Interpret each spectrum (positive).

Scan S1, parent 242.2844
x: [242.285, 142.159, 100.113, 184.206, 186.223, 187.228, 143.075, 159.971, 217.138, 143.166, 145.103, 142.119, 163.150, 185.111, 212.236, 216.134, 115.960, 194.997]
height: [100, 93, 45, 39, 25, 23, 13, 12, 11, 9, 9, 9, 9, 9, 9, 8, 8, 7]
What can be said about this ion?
The ion is C16H36N+. Class: Organonitrogen compounds. A better scan would help confirm this. tR 14.0 min.
Peaks:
100.113 = C6H14N+
142.159 = C9H20N+
184.206 = C12H26N+ (C4H10 lost)
186.223 = C12H28N+ (C4H8 lost)
212.236 = C14H30N+ (C2H6 lost)
242.285 = C16H36N+ precursor

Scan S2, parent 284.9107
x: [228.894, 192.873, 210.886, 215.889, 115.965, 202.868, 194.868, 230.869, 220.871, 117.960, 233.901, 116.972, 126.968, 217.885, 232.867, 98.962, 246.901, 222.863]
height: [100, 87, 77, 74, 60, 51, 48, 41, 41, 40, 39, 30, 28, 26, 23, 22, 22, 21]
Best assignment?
Likely inorganic or metal-containing ion. tR 11.5 min.

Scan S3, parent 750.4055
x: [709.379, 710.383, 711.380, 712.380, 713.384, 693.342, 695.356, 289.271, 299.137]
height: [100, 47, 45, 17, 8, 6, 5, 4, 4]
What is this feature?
Ranked ion formulas (unconfirmed): C39H60NO13+ 0.14. tR 12.8 min.

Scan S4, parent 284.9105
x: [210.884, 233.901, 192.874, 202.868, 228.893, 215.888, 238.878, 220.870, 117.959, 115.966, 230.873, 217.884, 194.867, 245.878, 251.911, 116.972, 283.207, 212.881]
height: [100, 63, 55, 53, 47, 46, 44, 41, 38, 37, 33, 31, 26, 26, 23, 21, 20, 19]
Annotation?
Likely inorganic or metal-containing ion. tR 12.5 min.

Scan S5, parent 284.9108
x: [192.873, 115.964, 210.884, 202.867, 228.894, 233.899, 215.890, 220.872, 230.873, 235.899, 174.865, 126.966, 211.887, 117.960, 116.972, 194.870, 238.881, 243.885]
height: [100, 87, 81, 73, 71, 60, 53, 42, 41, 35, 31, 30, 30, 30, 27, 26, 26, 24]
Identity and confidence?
Likely inorganic or metal-containing ion. A better scan would help confirm this. tR 12.0 min.

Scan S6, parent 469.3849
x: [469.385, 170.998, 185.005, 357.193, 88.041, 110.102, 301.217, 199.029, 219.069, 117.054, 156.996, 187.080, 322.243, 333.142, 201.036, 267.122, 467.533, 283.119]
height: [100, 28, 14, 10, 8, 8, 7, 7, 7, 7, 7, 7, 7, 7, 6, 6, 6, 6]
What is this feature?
By mass alone: 117.054 C5H9O3+, 88.041 C3H6NO2+. tR 12.5 min.

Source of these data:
Instrument: maXis
Run type: blank
Dataset: Cave Bacteria Metabolic Profiling
Repository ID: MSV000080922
